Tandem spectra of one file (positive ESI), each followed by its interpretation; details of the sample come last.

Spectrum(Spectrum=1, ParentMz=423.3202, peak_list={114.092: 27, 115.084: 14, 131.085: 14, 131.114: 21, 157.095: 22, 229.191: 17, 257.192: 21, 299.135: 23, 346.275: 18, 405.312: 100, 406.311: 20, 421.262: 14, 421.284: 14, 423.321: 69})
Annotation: Best ion formula, uncertain: C24H43N2O4+. A better scan would help confirm this. It comes off at 4.6 min.

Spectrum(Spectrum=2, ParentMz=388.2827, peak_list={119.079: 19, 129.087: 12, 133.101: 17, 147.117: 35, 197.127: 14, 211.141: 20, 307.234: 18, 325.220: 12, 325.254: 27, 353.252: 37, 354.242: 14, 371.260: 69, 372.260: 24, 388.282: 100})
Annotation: The ion is C24H38NO3+. A better scan would help confirm this. It comes off at 4.6 min.

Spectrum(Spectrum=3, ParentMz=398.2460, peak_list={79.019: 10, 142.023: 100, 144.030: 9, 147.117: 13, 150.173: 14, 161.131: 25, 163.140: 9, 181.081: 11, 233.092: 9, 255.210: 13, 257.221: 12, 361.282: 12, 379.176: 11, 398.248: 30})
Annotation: Small ions: 147.117 C11H15+, 144.030 C5H6NO4+. Formula: undetermined. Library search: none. It comes off at 4.7 min.

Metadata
Organism or sample type: Homo sapiens
Instrument: maXis
Study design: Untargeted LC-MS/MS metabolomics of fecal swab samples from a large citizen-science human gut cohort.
Material: feces
Clinical group: unhealthy (not otherwise specified)
Extract: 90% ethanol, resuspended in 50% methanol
Dataset: AmericanGut3K dataset
